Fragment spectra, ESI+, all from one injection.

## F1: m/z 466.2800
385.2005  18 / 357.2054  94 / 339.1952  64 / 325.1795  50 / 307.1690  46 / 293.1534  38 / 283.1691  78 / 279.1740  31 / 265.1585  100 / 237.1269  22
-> Likely formula C25H36O7 ([M+NH4]+, ion C25H40NO7+). Some main peaks are unassigned, so the spectrum may be mixed. RT 29.2 min.

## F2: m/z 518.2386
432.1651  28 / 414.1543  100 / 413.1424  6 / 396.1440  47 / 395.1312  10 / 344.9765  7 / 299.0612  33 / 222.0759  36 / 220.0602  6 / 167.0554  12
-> Likely formula C27H35NO9 ([M+H]+, ion C27H36NO9+). RT 28.1 min.

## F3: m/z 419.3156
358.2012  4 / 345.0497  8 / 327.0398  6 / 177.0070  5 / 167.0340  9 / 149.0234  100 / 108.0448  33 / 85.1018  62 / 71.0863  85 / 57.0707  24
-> Likely formula C26H42O4 ([M+H]+, ion C26H43O4+). Likely class: Benzene and substituted derivatives. RT 28.1 min.
Chance of each structure for C26H42O4 [M+H]+: Diisononyl phthalate, CC(C)CCCCCCOC(=O)c1ccccc1C(=O)OCCCCCCC(C)C 0.30; Bis(3,5,5-trimethylhexyl) phthalate, CC(CCOC(=O)c1ccccc1C(=O)OCCC(C)CC(C)(C)C)CC(C)(C)C 0.05; bis(2,4-dimethylheptyl) benzene-1,2-dicarboxylate, CCCC(C)CC(C)COC(=O)c1ccccc1C(=O)OCC(C)CC(C)CCC 0.03; not listed 0.62
Peaks: 167.0340 = C8H7O4+; 149.0234 = C8H5O3+; 85.1018 = C6H13+; 71.0863 = C5H11+; 57.0707 = C4H9+

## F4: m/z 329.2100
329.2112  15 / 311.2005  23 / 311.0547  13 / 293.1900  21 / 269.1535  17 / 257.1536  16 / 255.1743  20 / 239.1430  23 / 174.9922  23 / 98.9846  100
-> Ion formula C21H29O3+; adduct and structure open. RT 28.7 min.

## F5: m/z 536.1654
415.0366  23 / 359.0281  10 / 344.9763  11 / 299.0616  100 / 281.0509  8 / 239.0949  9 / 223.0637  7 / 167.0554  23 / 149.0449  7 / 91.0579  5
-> Reads as siloxane background ion. RT 29.1 min.

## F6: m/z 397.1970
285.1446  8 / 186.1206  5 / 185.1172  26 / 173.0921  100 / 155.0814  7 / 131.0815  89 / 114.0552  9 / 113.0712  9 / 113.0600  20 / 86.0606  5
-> Tentative formulas, best first: C19H29N2O7+, score 0.61. Assuming C19H29N2O7+: assigned ions: 285.1446 C13H21N2O5+, 185.1172 C10H17O3+, 173.0921 C7H13N2O3+, 155.0814 C7H11N2O2+, 131.0815 C5H11N2O2+, 114.0552 C5H8NO2+, 113.0712 C5H9N2O+, 113.0600 C6H9O2+, 86.0606 C4H8NO+. RT 28.7 min.

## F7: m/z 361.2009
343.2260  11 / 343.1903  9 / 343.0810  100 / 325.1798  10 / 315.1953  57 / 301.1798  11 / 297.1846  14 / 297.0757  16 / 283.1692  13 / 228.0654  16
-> Likely formula C21H28O5 ([M+H]+, ion C21H29O5+). Some main peaks are unassigned, so the spectrum may be mixed. RT 29.0 min.

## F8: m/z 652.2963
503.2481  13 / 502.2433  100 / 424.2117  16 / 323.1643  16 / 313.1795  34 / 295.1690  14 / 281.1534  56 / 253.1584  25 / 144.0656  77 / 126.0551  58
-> Tentative composition C32H46NO13+. RT 28.7 min.
Peaks: 502.2433 = C27H36NO8+; 424.2117 = C25H30NO5+; 323.1643 = C21H23O3+; 313.1795 = C20H25O3+; 295.1690 = C20H23O2+; 281.1534 = C19H21O2+; 144.0656 = C6H10NO3+; 126.0551 = C6H8NO2+

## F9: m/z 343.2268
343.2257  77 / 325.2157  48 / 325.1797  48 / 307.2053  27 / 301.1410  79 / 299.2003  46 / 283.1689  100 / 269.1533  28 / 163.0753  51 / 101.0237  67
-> Ion formula C22H31O3+; adduct and structure open. RT 28.6 min.

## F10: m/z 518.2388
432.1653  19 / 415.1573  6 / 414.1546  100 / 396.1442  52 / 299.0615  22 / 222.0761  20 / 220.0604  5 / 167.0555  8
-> Likely formula C27H35NO9 ([M+H]+, ion C27H36NO9+). RT 28.7 min.
Peaks: 432.1653 = C22H26NO8+; 414.1546 = C22H24NO7+; 222.0761 = C11H12NO4+; 220.0604 = C11H10NO4+; 167.0555 = C5H11O6+

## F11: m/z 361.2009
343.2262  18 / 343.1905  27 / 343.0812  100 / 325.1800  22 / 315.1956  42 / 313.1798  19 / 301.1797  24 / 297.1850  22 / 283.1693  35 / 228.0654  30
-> Likely formula C21H28O5 ([M+H]+, ion C21H29O5+). RT 29.3 min.
Chance of each structure for C21H28O5 [M+H]+: Cortisone, CC12CCC(=O)C=C1CCC1C2C(=O)CC2(C)C1CCC2(O)C(=O)CO 0.13; not listed 0.87
Peaks: 343.1905 = C21H27O4+; 325.1800 = C21H25O3+; 315.1956 = C20H27O3+; 313.1798 = C20H25O3+; 301.1797 = C19H25O3+; 297.1850 = C20H25O2+; 283.1693 = C19H23O2+

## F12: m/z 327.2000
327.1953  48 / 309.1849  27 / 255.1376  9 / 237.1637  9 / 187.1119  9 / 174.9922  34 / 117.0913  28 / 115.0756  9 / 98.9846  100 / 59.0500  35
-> Low-mass fragments fit 117.0913 C6H13O2+, 115.0756 C6H11O2+. RT 28.8 min.

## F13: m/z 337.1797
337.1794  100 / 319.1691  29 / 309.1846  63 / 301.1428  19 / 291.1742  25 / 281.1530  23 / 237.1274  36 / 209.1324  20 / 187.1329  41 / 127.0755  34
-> Ion formula C22H25O3+; adduct and structure open. RT 28.4 min.
Peaks: 337.1794 = C22H25O3+ (precursor); 319.1691 = C22H23O2+; 291.1742 = C21H23O+; 237.1274 = C17H17O+; 209.1324 = C16H17+; 187.1329 = C10H19O3+; 127.0755 = C7H11O2+

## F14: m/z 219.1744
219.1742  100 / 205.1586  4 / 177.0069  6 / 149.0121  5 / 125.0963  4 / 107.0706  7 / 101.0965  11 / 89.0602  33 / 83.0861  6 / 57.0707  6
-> Tentative composition C15H23O+. RT 28.7 min.

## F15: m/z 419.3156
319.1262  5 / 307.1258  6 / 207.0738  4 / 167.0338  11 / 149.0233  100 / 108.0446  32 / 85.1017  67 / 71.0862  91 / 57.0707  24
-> Likely formula C26H42O4 ([M+H]+, ion C26H43O4+). Likely class: Benzene and substituted derivatives. RT 28.6 min.
Chance of each structure for C26H42O4 [M+H]+: Diisononyl phthalate, CC(C)CCCCCCOC(=O)c1ccccc1C(=O)OCCCCCCC(C)C 0.30; Bis(3,5,5-trimethylhexyl) phthalate, CC(CCOC(=O)c1ccccc1C(=O)OCCC(C)CC(C)(C)C)CC(C)(C)C 0.05; bis(2,4-dimethylheptyl) benzene-1,2-dicarboxylate, CCCC(C)CC(C)COC(=O)c1ccccc1C(=O)OCC(C)CC(C)CCC 0.03; not listed 0.62
Peaks: 167.0338 = C8H7O4+; 149.0233 = C8H5O3+; 85.1017 = C6H13+; 71.0862 = C5H11+; 57.0707 = C4H9+

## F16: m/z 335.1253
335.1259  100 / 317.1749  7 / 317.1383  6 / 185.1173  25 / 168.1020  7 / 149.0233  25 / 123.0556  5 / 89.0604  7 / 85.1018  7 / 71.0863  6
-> Tentative composition C19H20NaO4+. RT 28.4 min.

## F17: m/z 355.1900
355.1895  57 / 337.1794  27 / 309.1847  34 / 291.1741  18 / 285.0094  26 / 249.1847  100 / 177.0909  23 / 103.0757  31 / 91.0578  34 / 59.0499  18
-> Ion formula C22H27O4+; adduct and structure open. RT 29.2 min.

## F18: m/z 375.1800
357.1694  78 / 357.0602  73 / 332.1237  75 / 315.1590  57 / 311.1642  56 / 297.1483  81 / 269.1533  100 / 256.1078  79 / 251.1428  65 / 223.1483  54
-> Likely formula C21H26O6 ([M+H]+, ion C21H27O6+). RT 29.0 min.

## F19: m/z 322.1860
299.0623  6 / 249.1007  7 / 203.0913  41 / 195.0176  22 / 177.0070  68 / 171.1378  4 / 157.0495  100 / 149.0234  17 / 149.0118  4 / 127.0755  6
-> Likely formula C14H24O7 ([M+NH4]+, ion C14H28NO7+). A better scan would help confirm this. RT 28.1 min.
Chance of each structure for C14H24O7 [M+NH4]+: diethyl 2-(diethoxymethyl)-3-formylbutanedioate, CCOC(=O)C(C=O)C(C(=O)OCC)C(OCC)OCC 0.04; triethyl 2-ethoxypropane-1,2,3-tricarboxylate, CCOC(=O)CC(CC(=O)OCC)(OCC)C(=O)OCC 0.03; CCOC(=O)CC(O)(CC(=O)OC(C)(C)C)C(=O)OCC (in silico) 0.03; not listed 0.90
Peaks: 203.0913 = C9H15O5+; 171.1378 = C10H19O2+; 157.0495 = C7H9O4+; 149.0234 = C8H5O3+; 127.0755 = C7H11O2+

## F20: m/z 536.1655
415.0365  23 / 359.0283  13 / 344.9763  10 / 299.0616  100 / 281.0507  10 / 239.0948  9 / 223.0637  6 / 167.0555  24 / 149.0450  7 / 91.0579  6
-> Reads as siloxane background ion. RT 28.2 min.

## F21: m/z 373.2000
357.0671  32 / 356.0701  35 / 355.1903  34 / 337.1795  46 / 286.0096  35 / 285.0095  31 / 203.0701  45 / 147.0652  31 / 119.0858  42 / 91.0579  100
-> Losses from the precursor: H2O to 355.1903, 2 H2O to 337.1795. Low-mass fragments fit 119.0858 C9H11+. RT 28.5 min.

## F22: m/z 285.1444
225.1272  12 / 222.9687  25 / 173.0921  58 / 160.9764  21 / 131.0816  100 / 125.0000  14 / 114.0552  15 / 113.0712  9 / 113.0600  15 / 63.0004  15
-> Tentative composition C13H21N2O5+. RT 28.7 min.
Chance of each structure for C13H22N2O6 [M+H-H2O]+: CC(=O)NC(CCCN(O)C(=O)C=C(C)CCO)C(=O)O 0.13; not listed 0.87
Peaks: 173.0921 = C7H13N2O3+; 131.0816 = C5H11N2O2+; 114.0552 = C5H8NO2+; 113.0712 = C5H9N2O+; 113.0600 = C6H9O2+

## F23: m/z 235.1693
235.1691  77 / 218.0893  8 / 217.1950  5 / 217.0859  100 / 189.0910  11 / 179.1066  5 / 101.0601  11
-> Tentative composition C15H23O2+. Some main peaks are unassigned, so the spectrum may be mixed. RT 28.7 min.

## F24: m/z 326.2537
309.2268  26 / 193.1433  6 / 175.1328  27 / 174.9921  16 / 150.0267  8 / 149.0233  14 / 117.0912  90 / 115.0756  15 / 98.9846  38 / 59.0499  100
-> Tentatively PPG (5), CC(O)COC(C)COC(C)COC(C)COC(C)CO or a related isomer (C15H32O6, [M+NH4]+). Likely class: Organooxygen compounds. RT 28.4 min.
Chance of each structure for C15H32O6 [M+NH4]+: PPG (5), CC(O)COC(C)COC(C)COC(C)COC(C)CO 0.37; OCCCOCCCOCCCOCCCOCCCO 0.22; not listed 0.41
Peaks: 193.1433 = C9H21O4+; 175.1328 = C9H19O3+; 117.0912 = C6H13O2+; 115.0756 = C6H11O2+; 59.0499 = C3H7O+

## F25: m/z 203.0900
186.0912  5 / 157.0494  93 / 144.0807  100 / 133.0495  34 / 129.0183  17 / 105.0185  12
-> Losses from the precursor: C2H6O to 157.0494. Low-mass fragments fit 105.0185 C3H5O4+. RT 29.0 min.

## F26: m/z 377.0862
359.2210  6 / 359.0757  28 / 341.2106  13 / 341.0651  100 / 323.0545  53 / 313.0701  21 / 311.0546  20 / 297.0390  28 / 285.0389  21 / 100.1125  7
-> Likely formula C18H16O9 ([M+H]+, ion C18H17O9+). RT 29.0 min.

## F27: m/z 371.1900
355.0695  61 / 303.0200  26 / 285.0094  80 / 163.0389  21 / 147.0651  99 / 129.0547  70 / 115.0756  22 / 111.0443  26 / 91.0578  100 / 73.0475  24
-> Reads as metal adduct ion. RT 29.2 min.

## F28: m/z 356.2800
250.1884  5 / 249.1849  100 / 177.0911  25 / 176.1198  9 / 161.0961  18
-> Likely formula C20H34O4 ([M+NH4]+, ion C20H38NO4+). Some main peaks are unassigned, so the spectrum may be mixed. RT 28.3 min.

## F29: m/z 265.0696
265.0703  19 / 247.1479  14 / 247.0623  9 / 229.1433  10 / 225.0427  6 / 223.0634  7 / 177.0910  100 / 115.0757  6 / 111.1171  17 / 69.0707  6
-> Low-mass fragments fit 115.0757 C6H11O2+, 69.0707 C5H9+. RT 28.1 min.

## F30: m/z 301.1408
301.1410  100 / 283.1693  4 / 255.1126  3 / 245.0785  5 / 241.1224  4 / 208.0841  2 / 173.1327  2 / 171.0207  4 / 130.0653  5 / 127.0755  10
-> Likely formula C16H22O4 ([M+Na]+, ion C16H22NaO4+). RT 29.2 min.

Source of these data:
Sample origin: Aspergillus nidulans
Mass spectrometer: Q Exactive
Preparation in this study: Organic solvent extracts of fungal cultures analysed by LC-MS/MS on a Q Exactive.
Study design: Aspergillus nidulans wild type is compared with a strain in which the histone deacetylase RpdA is knocked down, to see how HDAC loss changes the secondary metabolome. Three biological replicates of each strain were extracted with organic solvent.
Strain: FGSC A4
Genotype: wild type
Extract: organic solvent extract
Title: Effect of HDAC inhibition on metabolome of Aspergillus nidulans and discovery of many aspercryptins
